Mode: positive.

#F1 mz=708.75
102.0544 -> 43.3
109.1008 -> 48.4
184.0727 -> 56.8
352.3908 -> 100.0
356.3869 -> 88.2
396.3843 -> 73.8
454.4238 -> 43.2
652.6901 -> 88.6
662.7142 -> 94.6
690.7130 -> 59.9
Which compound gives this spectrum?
By mass alone: 109.1008 C8H13+, 102.0544 C4H8NO2+. Observed at 70.3 min.

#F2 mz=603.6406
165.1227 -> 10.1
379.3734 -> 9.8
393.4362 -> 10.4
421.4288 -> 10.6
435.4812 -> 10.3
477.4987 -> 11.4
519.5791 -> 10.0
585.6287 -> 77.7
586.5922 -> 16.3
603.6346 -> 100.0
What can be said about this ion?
By mass alone: 165.1227 C6H17N2O3+. Observed at 70.1 min.

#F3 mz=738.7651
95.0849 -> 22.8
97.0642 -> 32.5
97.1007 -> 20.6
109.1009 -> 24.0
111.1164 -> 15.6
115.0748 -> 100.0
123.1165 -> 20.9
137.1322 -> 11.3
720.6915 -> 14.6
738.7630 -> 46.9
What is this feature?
By mass alone: 137.1322 C10H17+, 123.1165 C9H15+, 115.0748 C6H11O2+, 111.1164 C8H15+, 109.1009 C8H13+, 97.1007 C7H13+, 95.0849 C7H11+. Observed at 70.1 min.

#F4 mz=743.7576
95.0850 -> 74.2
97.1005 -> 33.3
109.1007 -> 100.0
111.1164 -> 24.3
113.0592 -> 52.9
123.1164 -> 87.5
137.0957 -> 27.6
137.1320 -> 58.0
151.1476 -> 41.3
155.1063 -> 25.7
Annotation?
By mass alone: 155.1063 C9H15O2+, 151.1476 C11H19+, 137.1320 C10H17+, 137.0957 C9H13O+, 123.1164 C9H15+, 113.0592 C6H9O2+, 111.1164 C8H15+, 109.1007 C8H13+, 97.1005 C7H13+, 95.0850 C7H11+. Observed at 71.1 min.

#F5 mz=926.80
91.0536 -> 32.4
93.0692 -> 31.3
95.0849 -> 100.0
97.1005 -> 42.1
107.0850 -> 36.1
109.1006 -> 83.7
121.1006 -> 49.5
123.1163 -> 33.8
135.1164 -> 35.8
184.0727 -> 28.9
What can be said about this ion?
Tentative composition C59H106NO6+. Observed at 71.2 min.

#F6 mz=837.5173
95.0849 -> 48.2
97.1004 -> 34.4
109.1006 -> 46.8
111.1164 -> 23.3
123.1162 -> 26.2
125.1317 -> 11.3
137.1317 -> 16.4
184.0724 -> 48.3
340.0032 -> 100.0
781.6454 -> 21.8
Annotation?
By mass alone: 137.1317 C10H17+, 125.1317 C9H17+, 123.1162 C9H15+, 111.1164 C8H15+, 109.1006 C8H13+, 97.1004 C7H13+, 95.0849 C7H11+. Observed at 69.4 min.

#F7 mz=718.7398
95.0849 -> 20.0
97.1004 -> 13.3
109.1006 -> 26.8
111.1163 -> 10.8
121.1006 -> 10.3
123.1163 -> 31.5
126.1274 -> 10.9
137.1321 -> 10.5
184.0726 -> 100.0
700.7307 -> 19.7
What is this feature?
By mass alone: 137.1321 C10H17+, 126.1274 C8H16N+, 123.1163 C9H15+, 121.1006 C9H13+, 111.1163 C8H15+, 109.1006 C8H13+, 97.1004 C7H13+, 95.0849 C7H11+. Observed at 69.9 min.

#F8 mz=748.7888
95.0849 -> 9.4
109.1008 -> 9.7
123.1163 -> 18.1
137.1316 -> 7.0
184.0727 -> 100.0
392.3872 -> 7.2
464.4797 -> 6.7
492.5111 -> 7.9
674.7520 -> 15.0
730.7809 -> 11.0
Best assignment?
By mass alone: 137.1316 C10H17+, 123.1163 C9H15+, 109.1008 C8H13+, 95.0849 C7H11+. Observed at 71.3 min.

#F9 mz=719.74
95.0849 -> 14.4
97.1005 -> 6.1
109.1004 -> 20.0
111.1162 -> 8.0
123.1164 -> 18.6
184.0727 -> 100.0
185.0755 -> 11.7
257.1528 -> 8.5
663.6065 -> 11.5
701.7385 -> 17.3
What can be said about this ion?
By mass alone: 123.1164 C9H15+, 111.1162 C8H15+, 109.1004 C8H13+, 97.1005 C7H13+, 95.0849 C7H11+. Observed at 69.3 min.

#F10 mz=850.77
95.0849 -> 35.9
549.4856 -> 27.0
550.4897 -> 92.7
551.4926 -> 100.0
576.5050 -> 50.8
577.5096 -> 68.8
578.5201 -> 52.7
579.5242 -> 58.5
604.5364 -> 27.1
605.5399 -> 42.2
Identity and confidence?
Tentative composition C53H102NO6+. The selected precursor is its M+2 isotope peak. Observed at 71.4 min.

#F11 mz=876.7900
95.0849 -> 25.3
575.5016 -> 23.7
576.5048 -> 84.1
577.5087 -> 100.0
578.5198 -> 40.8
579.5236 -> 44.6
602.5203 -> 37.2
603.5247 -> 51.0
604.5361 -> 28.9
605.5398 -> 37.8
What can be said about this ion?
By mass alone: 95.0849 C7H11+. Observed at 71.4 min.

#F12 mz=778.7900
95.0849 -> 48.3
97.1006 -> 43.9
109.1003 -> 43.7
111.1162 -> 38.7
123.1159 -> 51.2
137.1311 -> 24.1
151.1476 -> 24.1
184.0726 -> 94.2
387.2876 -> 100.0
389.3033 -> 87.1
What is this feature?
By mass alone: 151.1476 C11H19+, 123.1159 C9H15+, 111.1162 C8H15+, 109.1003 C8H13+, 97.1006 C7H13+, 95.0849 C7H11+. Observed at 70.7 min.

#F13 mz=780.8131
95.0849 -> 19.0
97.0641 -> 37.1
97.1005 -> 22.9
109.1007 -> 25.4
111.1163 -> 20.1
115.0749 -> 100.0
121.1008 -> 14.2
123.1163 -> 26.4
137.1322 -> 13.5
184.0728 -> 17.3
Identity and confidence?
By mass alone: 137.1322 C10H17+, 123.1163 C9H15+, 121.1008 C9H13+, 115.0749 C6H11O2+, 111.1163 C8H15+, 109.1007 C8H13+, 97.1005 C7H13+, 95.0849 C7H11+. Observed at 71.2 min.

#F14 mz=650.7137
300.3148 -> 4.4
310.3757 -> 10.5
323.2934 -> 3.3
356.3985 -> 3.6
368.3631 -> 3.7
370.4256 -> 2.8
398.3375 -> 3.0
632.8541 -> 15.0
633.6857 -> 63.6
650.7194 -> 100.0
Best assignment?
Not annotated. Observed at 70.9 min.

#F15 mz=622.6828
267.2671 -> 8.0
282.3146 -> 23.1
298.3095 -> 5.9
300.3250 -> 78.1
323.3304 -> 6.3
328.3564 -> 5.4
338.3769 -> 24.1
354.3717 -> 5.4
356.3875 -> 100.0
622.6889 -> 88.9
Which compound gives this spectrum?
No annotation. Observed at 71.1 min.

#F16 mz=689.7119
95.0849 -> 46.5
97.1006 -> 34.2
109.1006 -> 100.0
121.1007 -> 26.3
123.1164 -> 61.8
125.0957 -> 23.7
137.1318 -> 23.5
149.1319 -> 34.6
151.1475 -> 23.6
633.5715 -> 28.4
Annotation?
By mass alone: 151.1475 C11H19+, 149.1319 C11H17+, 137.1318 C10H17+, 125.0957 C8H13O+, 123.1164 C9H15+, 121.1007 C9H13+, 109.1006 C8H13+, 97.1006 C7H13+, 95.0849 C7H11+. Observed at 70.2 min.

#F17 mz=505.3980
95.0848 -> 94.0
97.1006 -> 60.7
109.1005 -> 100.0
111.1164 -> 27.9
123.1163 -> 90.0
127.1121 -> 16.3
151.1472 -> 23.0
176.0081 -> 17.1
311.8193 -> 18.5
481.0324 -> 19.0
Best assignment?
By mass alone: 151.1472 C11H19+, 123.1163 C9H15+, 111.1164 C8H15+, 109.1005 C8H13+, 97.1006 C7H13+, 95.0848 C7H11+. Observed at 70.4 min.

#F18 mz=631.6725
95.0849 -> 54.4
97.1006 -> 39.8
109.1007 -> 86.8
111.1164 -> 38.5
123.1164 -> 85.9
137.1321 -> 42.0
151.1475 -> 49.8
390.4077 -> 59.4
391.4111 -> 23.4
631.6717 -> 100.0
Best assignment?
By mass alone: 151.1475 C11H19+, 137.1321 C10H17+, 123.1164 C9H15+, 111.1164 C8H15+, 109.1007 C8H13+, 97.1006 C7H13+, 95.0849 C7H11+. Observed at 71.1 min.

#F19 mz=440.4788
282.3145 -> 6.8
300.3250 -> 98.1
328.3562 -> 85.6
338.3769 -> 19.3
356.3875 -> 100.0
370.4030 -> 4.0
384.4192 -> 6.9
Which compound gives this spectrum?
Unknown. Observed at 70.6 min.

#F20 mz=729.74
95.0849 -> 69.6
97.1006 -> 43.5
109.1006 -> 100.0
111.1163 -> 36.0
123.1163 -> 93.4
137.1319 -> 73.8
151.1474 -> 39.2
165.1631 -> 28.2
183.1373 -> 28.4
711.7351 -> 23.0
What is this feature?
By mass alone: 165.1631 C12H21+, 151.1474 C11H19+, 137.1319 C10H17+, 123.1163 C9H15+, 111.1163 C8H15+, 109.1006 C8H13+, 97.1006 C7H13+, 95.0849 C7H11+. Observed at 70.8 min.

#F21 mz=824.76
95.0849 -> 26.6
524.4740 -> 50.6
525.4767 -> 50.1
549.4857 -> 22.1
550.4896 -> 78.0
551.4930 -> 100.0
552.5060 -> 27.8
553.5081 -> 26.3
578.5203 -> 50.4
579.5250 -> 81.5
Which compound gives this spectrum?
Tentative composition C51H100NO6+. The selected precursor is its M+2 isotope peak. Observed at 71.4 min.

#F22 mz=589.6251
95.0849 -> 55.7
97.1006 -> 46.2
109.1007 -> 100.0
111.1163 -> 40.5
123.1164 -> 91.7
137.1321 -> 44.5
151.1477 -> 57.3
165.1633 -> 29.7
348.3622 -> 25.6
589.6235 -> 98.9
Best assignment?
By mass alone: 165.1633 C12H21+, 151.1477 C11H19+, 137.1321 C10H17+, 123.1164 C9H15+, 111.1163 C8H15+, 109.1007 C8H13+, 97.1006 C7H13+, 95.0849 C7H11+. Observed at 69.9 min.

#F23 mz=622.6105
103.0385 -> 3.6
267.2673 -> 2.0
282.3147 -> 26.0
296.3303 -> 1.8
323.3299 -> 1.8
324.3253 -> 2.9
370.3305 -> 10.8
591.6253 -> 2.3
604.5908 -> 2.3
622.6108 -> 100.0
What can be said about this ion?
By mass alone: 103.0385 C4H7O3+. Observed at 69.8 min.

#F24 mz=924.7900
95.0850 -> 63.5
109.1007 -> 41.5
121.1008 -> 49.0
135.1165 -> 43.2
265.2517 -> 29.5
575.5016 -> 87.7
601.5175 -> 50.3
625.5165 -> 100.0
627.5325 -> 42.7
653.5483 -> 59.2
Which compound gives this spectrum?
By mass alone: 135.1165 C10H15+, 121.1008 C9H13+, 109.1007 C8H13+, 95.0850 C7H11+. Observed at 71.1 min.

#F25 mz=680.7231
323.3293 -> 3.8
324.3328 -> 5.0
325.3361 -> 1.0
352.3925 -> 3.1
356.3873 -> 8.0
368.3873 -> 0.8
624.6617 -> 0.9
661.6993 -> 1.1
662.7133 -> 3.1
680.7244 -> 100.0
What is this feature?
Unknown. Observed at 70.2 min.

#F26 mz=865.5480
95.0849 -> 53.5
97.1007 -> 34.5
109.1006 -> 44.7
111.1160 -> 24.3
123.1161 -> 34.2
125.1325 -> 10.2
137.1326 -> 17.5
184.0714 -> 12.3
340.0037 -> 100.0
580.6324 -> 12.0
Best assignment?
By mass alone: 137.1326 C10H17+, 125.1325 C9H17+, 123.1161 C9H15+, 111.1160 C8H15+, 109.1006 C8H13+, 97.1007 C7H13+, 95.0849 C7H11+. Observed at 70.5 min.

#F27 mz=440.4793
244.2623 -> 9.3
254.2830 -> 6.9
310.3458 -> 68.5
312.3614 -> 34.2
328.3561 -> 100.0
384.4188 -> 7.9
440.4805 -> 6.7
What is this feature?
Not annotated. Observed at 69.6 min.

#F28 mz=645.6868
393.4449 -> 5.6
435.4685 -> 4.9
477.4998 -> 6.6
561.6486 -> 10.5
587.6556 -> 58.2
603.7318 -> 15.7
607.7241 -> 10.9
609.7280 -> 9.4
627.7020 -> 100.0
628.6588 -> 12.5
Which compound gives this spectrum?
Reads as inorganic or metal-containing ion. Observed at 70.1 min.

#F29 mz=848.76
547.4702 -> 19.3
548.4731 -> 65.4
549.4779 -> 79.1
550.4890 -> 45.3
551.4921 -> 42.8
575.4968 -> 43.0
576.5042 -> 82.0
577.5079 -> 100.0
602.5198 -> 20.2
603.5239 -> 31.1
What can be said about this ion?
Tentative composition C53H100NO6+. The selected precursor is its M+2 isotope peak. Observed at 70.7 min.

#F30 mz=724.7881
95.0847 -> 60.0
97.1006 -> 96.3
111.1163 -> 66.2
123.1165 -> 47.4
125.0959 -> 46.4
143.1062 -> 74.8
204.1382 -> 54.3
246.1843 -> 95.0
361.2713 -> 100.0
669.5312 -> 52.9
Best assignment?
By mass alone: 143.1062 C8H15O2+, 125.0959 C8H13O+, 123.1165 C9H15+, 111.1163 C8H15+, 97.1006 C7H13+, 95.0847 C7H11+. Observed at 70.7 min.

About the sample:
Organism: Homo sapiens
Acquired on: LTQ Orbitrap Velos
Extract: MPLEx chloroform phase (lipids)
Method: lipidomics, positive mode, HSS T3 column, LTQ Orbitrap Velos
Time: 24 h
Material: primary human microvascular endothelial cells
Treatment: mock infection
Dataset: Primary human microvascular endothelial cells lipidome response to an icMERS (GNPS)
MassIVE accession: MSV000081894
